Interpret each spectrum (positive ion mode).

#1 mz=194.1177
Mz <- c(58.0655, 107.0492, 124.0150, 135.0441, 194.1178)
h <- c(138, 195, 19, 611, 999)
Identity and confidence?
Ion C11H16NO2+, likely [M]+ of C11H16NO2; structure open. (p = 0.87). tR 230 s.
Candidates for C11H16NO2 [M]+, with the chance of each: (4-carboxyphenyl)methyl-trimethylazanium, C[N+](C)(C)Cc1ccc(C(=O)O)cc1 0.52 | (3-carboxyphenyl)methyl-trimethylazanium, C[N+](C)(C)Cc1cccc(C(=O)O)c1 0.06 | something else 0.42
Annotated peaks: m/z 58.0655 C3H8N+ | m/z 107.0492 C7H7O+ (loss of C4H9NO) | m/z 135.0441 C8H7O2+ (loss of C3H9N) | m/z 194.1178 C11H16NO2+ precursor

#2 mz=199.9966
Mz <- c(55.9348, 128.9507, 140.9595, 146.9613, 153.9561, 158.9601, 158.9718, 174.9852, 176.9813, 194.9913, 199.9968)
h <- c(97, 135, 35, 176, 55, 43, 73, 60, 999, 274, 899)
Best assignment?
Reads as inorganic or metal-containing ion. (p = 0.80). tR 245 s.

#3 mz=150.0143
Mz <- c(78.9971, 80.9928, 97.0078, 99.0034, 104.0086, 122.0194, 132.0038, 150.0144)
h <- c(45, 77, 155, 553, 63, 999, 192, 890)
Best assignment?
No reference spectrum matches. No formula scored well. Mass differences fit H2O to 132.0038, CO to 122.0194. tR 248 s.

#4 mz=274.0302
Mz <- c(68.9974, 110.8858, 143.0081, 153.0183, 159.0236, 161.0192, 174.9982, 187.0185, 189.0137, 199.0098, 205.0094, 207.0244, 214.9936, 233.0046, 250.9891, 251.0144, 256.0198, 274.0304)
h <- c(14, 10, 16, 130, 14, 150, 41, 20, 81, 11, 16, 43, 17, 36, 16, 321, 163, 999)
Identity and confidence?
Probably not a sample metabolite as such: calcium adduct ion, CaC8H14N2O4S+. (p = 0.72). tR 259 s.

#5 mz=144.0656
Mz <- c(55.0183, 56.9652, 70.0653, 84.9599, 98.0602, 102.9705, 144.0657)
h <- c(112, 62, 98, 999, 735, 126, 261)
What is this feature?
Ion formula C6H10NO3+; adduct and structure open. Much of the strong signal is not assigned to this ion. tR 260 s.

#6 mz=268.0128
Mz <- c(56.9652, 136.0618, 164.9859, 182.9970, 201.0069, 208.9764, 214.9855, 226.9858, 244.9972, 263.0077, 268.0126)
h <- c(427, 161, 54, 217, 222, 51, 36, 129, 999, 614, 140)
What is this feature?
Reads as metal adduct ion. (p = 0.64). tR 261 s.

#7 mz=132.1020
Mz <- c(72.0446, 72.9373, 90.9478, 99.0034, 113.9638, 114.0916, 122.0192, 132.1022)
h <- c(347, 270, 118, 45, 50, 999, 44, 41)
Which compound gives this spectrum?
Tentatively 4-hydroxy-N,N-dimethylbutanamide, CN(C)C(=O)CCCO or a related isomer (C6H13NO2, [M+H]+). (p = 0.55). tR 261 s.
Candidates for C6H13NO2 [M+H]+, with the chance of each: 4-hydroxy-N,N-dimethylbutanamide, CN(C)C(=O)CCCO 0.55 | 3-hydroxy-N,N-dimethylbutanamide, CC(O)CC(=O)N(C)C 0.04 | N-ethyl-3-hydroxybutanamide, CCNC(=O)CC(C)O 0.03 | something else 0.38
Annotated peaks: m/z 72.0446 C3H6NO+ (loss of C3H8O) | m/z 114.0916 C6H12NO+ (loss of H2O) | m/z 132.1022 C6H14NO2+ precursor

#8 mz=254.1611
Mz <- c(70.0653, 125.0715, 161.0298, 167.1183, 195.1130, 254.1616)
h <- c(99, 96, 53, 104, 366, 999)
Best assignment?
Ion C11H20N5O2+, likely [M+H]+ of C11H19N5O2; structure open. A better scan would help confirm this. (p = 0.92). tR 266 s.
Candidates for C11H19N5O2 [M+H]+, with the chance of each: Verpacamide A, NC(N)=NCCCC1NC(=O)C2CCCN2C1=O 0.43 | something else 0.57
Annotated peaks: m/z 70.0653 C4H8N+ | m/z 125.0715 C6H9N2O+ | m/z 167.1183 C9H15N2O+ (loss of C2H5N3O) | m/z 195.1130 C10H15N2O2+ (loss of CH5N3) | m/z 254.1616 C11H20N5O2+ precursor

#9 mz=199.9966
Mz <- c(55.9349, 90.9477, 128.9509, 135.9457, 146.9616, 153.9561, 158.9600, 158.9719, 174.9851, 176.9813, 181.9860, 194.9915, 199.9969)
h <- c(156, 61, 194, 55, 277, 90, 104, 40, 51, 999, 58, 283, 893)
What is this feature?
Reads as inorganic or metal-containing ion. (p = 0.80). tR 268 s.

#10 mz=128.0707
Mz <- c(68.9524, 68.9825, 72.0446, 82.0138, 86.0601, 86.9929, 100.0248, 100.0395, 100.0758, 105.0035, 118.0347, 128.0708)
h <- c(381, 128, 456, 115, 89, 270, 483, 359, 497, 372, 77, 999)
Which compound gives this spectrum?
Ion formula C6H10NO2+; adduct and structure open. tR 269 s.

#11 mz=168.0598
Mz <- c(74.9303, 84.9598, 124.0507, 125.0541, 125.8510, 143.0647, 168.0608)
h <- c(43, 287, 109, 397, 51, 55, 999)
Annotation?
Ion formula C6H7N4O2+; adduct and structure open. What was isolated is the M+1 isotope of that ion. tR 272 s.

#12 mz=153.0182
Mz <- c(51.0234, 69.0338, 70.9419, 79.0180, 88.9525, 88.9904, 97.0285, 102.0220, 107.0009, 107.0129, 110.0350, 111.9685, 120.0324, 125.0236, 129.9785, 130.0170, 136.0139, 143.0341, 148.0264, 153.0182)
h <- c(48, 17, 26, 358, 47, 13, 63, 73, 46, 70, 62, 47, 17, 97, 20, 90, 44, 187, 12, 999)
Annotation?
Tentatively Gallic acid, O=C(O)c1cc(O)c(O)c(O)c1 (C7H6O5, [M+H-H2O]+). (p = 0.55). tR 275 s.
Candidates for C7H6O5 [M+H-H2O]+, with the chance of each: Gallic acid, O=C(O)c1cc(O)c(O)c(O)c1 0.55 | something else 0.45
Annotated peaks: m/z 51.0234 C4H3+ | m/z 69.0338 C4H5O+ (loss of C3O3) | m/z 79.0180 C5H3O+ (loss of C2H2O3) | m/z 97.0285 C5H5O2+ (loss of C2O2) | m/z 125.0236 C6H5O3+ (loss of CO) | m/z 153.0182 C7H5O4+ precursor

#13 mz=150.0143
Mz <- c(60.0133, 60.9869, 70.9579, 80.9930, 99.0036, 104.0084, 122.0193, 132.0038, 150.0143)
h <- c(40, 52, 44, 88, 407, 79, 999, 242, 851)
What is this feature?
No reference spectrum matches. No formula scored well. Mass differences fit H2O to 132.0038, CO to 122.0193. tR 285 s.

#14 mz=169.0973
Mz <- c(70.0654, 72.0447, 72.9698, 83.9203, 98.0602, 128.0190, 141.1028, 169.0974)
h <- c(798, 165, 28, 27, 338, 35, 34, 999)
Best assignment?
[M+H]+ of C8H12N2O2, probably Cyclo(-Ala-Pro), CC1N=C(O)C2CCCN2C1=O. Likely class: Carboxylic acids and derivatives. (p = 0.70). tR 295 s.
Candidates for C8H12N2O2 [M+H]+, with the chance of each: Cyclo(-Ala-Pro), CC1N=C(O)C2CCCN2C1=O 0.70 | something else 0.30
Annotated peaks: m/z 70.0654 C4H8N+ pyrrolinium (proline/pyrrolidine immonium) | m/z 72.0447 C3H6NO+ (loss of C5H7NO) | m/z 98.0602 C5H8NO+ (loss of C3H5NO) | m/z 141.1028 C7H13N2O+ (loss of CO) | m/z 169.0974 C8H13N2O2+ precursor

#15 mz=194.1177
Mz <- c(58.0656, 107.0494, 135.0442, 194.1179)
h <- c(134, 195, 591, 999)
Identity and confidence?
Ion C11H16NO2+, likely [M]+ of C11H16NO2; structure open. (p = 0.88). tR 297 s.
Candidates for C11H16NO2 [M]+, with the chance of each: (4-carboxyphenyl)methyl-trimethylazanium, C[N+](C)(C)Cc1ccc(C(=O)O)cc1 0.52 | (3-carboxyphenyl)methyl-trimethylazanium, C[N+](C)(C)Cc1cccc(C(=O)O)c1 0.06 | something else 0.42
Annotated peaks: m/z 58.0656 C3H8N+ | m/z 107.0494 C7H7O+ (loss of C4H9NO) | m/z 135.0442 C8H7O2+ (loss of C3H9N) | m/z 194.1179 C11H16NO2+ precursor

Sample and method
Organism or sample type: Camellia sinensis
Acquired on: Thermo Q-Exactive Focus
Preparation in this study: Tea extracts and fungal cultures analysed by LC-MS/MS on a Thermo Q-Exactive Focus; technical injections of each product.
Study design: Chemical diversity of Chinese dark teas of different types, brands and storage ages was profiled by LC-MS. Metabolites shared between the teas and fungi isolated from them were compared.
Treatment: Pu-erh tea
Material: dark tea leaves
Time: 1 years storage
Factory: China Tea (Yunnan) Tea Industry Co. Ltd Menghai Factory
Study: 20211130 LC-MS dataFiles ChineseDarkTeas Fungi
